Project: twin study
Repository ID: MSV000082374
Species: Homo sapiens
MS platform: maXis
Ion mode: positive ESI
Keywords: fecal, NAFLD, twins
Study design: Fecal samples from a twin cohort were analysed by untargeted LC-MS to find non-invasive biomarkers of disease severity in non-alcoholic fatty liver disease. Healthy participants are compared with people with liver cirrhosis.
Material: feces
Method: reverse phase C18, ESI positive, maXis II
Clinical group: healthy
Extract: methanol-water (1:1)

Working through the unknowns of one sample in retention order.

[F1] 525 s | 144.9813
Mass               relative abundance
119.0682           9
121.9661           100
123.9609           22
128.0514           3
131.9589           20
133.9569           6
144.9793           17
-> Reads as inorganic or metal-containing ion. Estimated probability 0.80.

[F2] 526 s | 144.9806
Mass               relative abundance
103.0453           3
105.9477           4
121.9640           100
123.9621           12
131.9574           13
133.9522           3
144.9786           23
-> Reads as inorganic or metal-containing ion. Estimated probability 0.80.

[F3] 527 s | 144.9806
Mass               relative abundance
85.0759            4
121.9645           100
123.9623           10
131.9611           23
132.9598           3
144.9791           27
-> Reads as inorganic or metal-containing ion. Estimated probability 0.80.

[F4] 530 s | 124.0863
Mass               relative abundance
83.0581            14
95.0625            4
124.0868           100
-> The ion is C6H10N3+. A better scan would help confirm this.

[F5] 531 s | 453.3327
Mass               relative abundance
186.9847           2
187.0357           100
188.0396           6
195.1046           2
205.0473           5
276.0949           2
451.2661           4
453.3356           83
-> Ion formula probably C30H45O3+. A better scan would help confirm this. Much of the strong signal is not assigned to this ion.

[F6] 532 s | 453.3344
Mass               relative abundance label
187.0362           91                 C9H8NaO3+
188.0408           8
205.0462           7
453.3337           100                C28H46NaO3+ (precursor)
-> Ion formula probably C28H46NaO3+. Estimated probability 0.58.
Structure candidates for C28H46O3 [M+Na]+, most likely first: Cc1c(O)cc2c(c1C=O)OC(C)(CCCC(C)CCCC(C)CCCC(C)C)CC2 11% | Cc1cc(O)c(C=O)c2c1OC(C)(CCCC(C)CCCC(C)CCCC(C)C)CC2 10% | CC(=O)c1c(O)ccc2c1OC(C)(CCCC(C)CCCC(C)CCCC(C)C)CC2 6% | CC(=O)c1cc2c(cc1O)OC(C)(CCCC(C)CCCC(C)CCCC(C)C)CC2 4% | other 69%

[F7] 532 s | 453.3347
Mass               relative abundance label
187.0368           97                 C9H8NaO3+
188.0388           7
205.0459           5
453.3344           100                C28H46NaO3+ (precursor)
-> Ion formula probably C28H46NaO3+. Estimated probability 0.58.
Structure candidates for C28H46O3 [M+Na]+, most likely first: Cc1c(O)cc2c(c1C=O)OC(C)(CCCC(C)CCCC(C)CCCC(C)C)CC2 11% | Cc1cc(O)c(C=O)c2c1OC(C)(CCCC(C)CCCC(C)CCCC(C)C)CC2 10% | CC(=O)c1c(O)ccc2c1OC(C)(CCCC(C)CCCC(C)CCCC(C)C)CC2 6% | CC(=O)c1cc2c(cc1O)OC(C)(CCCC(C)CCCC(C)CCCC(C)C)CC2 4% | other 69%

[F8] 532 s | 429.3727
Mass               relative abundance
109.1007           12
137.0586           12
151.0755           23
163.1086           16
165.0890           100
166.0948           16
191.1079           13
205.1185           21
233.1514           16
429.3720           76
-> The ion is C29H49O2+. A better scan would help confirm this. Much of the strong signal is not assigned to this ion.

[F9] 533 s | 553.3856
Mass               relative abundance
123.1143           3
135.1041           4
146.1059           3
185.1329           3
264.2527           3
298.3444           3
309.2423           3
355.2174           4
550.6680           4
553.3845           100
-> The ion is C33H54NaO5+. This ion alone may not settle the call.

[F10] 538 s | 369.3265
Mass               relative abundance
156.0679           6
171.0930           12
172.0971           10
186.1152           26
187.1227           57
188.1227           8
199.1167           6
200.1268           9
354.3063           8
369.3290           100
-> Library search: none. Formula candidates: C25H41N2+ (score 0.20, explains 35%).

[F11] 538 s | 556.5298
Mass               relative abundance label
97.0989            13
240.2634           15
252.2703           27
268.2615           11                 C17H34NO+
270.2798           42                 C17H36NO+
288.2926           12
520.5124           19
538.5184           100                C34H68NO3+
539.5214           33
556.5298           48                 C34H70NO4+ (precursor)
-> A weak lead: Cer 34:0;O3, C34H69NO4, [M+H]+. A better scan would help confirm this. Estimated probability 0.54.

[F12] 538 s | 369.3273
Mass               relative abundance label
146.0954           9                  C10H12N+
185.1111           8
186.1160           35
187.1217           77                 C12H15N2+
188.1246           9
199.1213           15                 C13H15N2+
200.1249           17
213.1379           6                  C14H17N2+
297.2524           7
369.3270           100                C25H41N2+ (precursor)
-> Ion formula probably C25H41N2+. A better scan would help confirm this. Estimated probability 0.77.

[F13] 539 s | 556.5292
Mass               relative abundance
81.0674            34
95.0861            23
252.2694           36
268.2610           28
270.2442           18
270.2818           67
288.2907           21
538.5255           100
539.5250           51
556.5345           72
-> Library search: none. Formula: undetermined. Fragments with one fitting formula: 95.0861 C7H11+.

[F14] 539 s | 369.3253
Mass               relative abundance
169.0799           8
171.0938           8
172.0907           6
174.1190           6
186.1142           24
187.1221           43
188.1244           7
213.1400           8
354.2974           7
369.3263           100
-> Ion formula probably C25H41N2+.

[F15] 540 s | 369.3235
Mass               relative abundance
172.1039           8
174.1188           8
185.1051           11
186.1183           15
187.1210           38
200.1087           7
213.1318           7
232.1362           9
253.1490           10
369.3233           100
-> Ion formula probably C25H41N2+. A better scan would help confirm this.

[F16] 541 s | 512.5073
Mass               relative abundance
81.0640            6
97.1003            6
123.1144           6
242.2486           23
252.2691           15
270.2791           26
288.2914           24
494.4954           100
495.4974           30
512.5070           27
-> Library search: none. Formula: undetermined. Mass differences fit H2O to 494.4954. Fragments with one fitting formula: 97.1003 C7H13+.

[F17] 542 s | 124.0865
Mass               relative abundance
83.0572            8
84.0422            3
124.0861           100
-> The ion is C6H10N3+. A better scan would help confirm this.

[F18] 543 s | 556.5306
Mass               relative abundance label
95.0841            23                 C7H11+
240.2670           16                 C16H34N+
252.2685           11                 C17H34N+
266.2866           13
270.2806           41
284.2964           19
520.5170           30
538.5172           100                C34H68NO3+
539.5222           43
556.5264           60                 C34H70NO4+ (precursor)
-> Likely formula C34H69NO4 ([M+H]+, ion C34H70NO4+). Estimated probability 0.78.

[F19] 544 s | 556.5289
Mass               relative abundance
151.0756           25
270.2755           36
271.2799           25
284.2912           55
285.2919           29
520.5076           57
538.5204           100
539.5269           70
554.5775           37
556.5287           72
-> The ion is C34H70NO4+.

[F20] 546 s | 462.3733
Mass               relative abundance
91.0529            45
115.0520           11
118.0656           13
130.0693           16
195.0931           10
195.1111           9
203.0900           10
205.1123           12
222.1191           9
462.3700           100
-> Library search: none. Formula: undetermined. Fragments with one fitting formula: 118.0656 C8H8N+.

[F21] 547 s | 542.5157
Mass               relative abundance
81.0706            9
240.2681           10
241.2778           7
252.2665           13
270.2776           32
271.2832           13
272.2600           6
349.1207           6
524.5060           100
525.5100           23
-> The ion is C33H68NO4+. A better scan would help confirm this.

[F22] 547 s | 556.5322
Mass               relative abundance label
266.2808           9
284.2953           25                 C18H38NO+
285.2998           5
302.3051           8                  C18H40NO2+
520.5085           16                 C34H66NO2+
521.5090           7
538.5193           100                C34H68NO3+
539.5231           48
540.5273           5
556.5302           56                 C34H70NO4+ (precursor)
-> Probably Cer 34:0;O3, C34H69NO4, as [M+H]+. Estimated probability 0.85.

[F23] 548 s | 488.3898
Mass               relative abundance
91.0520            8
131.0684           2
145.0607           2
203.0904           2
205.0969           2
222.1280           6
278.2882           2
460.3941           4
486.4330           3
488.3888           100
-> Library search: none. Formula: undetermined. Mass differences fit CO to 460.3941.

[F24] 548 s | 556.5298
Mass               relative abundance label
266.2868           20
284.2946           34                 C18H38NO+
285.2974           14
302.3030           10                 C18H40NO2+
520.5132           15
521.5148           7
538.5163           100                C34H68NO3+
539.5223           30
540.5264           9
556.5322           43                 C34H70NO4+ (precursor)
-> Probably Cer 34:0;O3, C34H69NO4, as [M+H]+. Estimated probability 0.83.

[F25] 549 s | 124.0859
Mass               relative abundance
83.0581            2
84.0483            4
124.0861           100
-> Ion formula probably C6H10N3+. A better scan would help confirm this.

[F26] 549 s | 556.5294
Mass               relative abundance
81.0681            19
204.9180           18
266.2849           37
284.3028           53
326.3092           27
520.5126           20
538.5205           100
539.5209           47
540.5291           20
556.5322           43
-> The ion is C34H70NO4+. A better scan would help confirm this. Much of the strong signal is not assigned to this ion.

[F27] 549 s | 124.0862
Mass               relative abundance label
83.0602            14                 C4H7N2+
107.0543           5
124.0854           100                C6H10N3+ (precursor)
-> The ion is C6H10N3+. Likely class: Diazines. A better scan would help confirm this. Estimated probability 0.94.

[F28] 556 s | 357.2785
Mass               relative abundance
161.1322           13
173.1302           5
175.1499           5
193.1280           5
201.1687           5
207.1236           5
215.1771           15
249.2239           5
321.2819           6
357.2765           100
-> Ion formula probably C24H37O2+.

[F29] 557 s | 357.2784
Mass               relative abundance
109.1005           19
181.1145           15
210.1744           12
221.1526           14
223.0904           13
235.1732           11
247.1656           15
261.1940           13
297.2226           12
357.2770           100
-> Ion formula probably C24H37O2+.

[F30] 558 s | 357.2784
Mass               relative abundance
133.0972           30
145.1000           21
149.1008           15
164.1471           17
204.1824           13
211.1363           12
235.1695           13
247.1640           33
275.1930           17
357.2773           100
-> Ion formula probably C24H37O2+. Much of the strong signal is not assigned to this ion.

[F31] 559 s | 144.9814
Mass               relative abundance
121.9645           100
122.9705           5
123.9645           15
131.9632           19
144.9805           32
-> Reads as inorganic or metal-containing ion. Estimated probability 0.80.

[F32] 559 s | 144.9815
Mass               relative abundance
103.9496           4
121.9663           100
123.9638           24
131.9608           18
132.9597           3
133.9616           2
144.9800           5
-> Reads as inorganic or metal-containing ion. Estimated probability 0.80.

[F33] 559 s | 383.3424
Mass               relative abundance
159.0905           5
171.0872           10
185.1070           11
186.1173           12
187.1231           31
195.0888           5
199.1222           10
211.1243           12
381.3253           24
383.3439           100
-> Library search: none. Formula: undetermined. Fragments with one fitting formula: 159.0905 C10H11N2+. Commonly read as 159.0905 (tryptophan immonium), though other structures fit.

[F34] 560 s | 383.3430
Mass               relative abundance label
158.0832           1
171.0936           3
186.1137           4                  C12H14N2+•
187.1228           15                 C12H15N2+
188.1250           3
199.1210           4                  C13H15N2+
200.1303           2                  C13H16N2+•
213.1384           2                  C14H17N2+
381.3273           9
383.3429           100                C26H43N2+ (precursor)
-> Ion formula probably C26H43N2+. Estimated probability 0.73.
